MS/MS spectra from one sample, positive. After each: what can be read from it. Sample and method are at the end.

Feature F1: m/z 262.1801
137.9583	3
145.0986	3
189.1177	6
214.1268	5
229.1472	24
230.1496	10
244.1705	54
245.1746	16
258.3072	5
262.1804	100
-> Ion formula C16H24NO2+; adduct and structure open. A better scan would help confirm this. RT 5.7 min.

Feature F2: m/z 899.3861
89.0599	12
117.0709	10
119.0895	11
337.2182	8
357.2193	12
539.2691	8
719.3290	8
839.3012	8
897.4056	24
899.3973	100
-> Tentative composition C41H64NaO20+. A better scan would help confirm this. RT 5.8 min.

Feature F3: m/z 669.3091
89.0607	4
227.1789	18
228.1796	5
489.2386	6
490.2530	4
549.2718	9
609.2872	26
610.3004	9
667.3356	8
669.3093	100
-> Peaks explained: 549.2718 C29H41O10+, 227.1789 C17H23+. Tentative composition C31H50NaO14+. Estimated probability 0.71. RT 5.8 min.

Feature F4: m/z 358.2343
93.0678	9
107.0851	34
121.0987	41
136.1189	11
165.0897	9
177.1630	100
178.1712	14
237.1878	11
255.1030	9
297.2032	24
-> Precursor loses C6H12O6 to 178.1712. Small ions: 107.0851 C8H11+. RT 5.8 min.

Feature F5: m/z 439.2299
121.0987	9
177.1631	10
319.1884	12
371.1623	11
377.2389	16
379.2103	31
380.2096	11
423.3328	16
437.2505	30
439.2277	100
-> Tentative composition C21H36NaO8+. RT 5.7 min.

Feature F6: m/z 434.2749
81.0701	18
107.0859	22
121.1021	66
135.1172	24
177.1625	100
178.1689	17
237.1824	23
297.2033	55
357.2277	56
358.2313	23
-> Likely formula C21H36O8 ([M+NH4]+, ion C21H40NO8+). A better scan would help confirm this. Estimated probability 0.92. RT 5.8 min.
Structure candidates for C21H36O8 [M+NH4]+, most likely first: [7-acetyloxy-4,4-bis(3-acetyloxypropyl)heptyl] acetate, CC(=O)OCCCC(CCCOC(C)=O)(CCCOC(C)=O)CCCOC(C)=O (0.18); [(2S,3S,4R)-2,3,4-triacetyloxytridecyl] acetate, CCCCCCCCCC(OC(C)=O)C(OC(C)=O)C(COC(C)=O)OC(C)=O (0.03); none of these (0.79)

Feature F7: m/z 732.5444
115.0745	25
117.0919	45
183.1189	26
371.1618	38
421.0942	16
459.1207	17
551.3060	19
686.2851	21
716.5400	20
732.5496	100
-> Tentative composition C36H78NO13+. A better scan would help confirm this. RT 5.7 min.

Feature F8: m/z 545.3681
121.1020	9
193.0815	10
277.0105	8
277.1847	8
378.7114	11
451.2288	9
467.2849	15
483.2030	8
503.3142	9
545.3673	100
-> Tentative composition C27H54NaO9+. Another ion of the same compound would help confirm this. RT 5.7 min.

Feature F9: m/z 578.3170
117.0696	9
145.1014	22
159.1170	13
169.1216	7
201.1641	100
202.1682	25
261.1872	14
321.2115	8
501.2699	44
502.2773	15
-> Tentative composition C27H48NO12+. Estimated probability 0.67. RT 5.7 min.

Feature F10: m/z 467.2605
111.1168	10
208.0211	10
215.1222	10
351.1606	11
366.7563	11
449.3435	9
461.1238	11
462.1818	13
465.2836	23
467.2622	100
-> Tentative composition C23H40NaO8+. A better scan would help confirm this. RT 5.8 min.

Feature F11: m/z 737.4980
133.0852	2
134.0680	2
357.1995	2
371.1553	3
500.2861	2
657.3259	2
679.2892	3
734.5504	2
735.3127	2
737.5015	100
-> Tentative composition C36H74NaO13+. Another ion of the same compound would help confirm this. RT 5.7 min.

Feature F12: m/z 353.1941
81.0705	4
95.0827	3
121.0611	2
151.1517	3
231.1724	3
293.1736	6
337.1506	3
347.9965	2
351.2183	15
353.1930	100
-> Tentative composition C17H30NaO6+. A better scan would help confirm this. RT 5.7 min.

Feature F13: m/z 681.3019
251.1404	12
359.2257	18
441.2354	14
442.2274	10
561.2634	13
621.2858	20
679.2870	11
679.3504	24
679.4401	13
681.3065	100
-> Unknown. RT 5.8 min.

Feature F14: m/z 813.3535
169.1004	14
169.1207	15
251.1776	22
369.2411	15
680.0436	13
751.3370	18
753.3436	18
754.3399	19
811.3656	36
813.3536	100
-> Small ions: 169.1004 C13H13+. RT 5.7 min.

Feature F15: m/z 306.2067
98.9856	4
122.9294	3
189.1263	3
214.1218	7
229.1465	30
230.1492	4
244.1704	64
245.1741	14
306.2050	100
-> Fragments: 244.1704 C16H22NO+, 189.1263 C13H17O+. Likely formula C18H27NO3 ([M+H]+, ion C18H28NO3+). Estimated probability 0.79. RT 5.7 min.

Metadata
Species: Homo sapiens
Acquired on: maXis
Study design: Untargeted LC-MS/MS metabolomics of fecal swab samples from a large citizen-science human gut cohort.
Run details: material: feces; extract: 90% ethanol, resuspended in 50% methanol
Project: AmericanGut3K dataset
Accession: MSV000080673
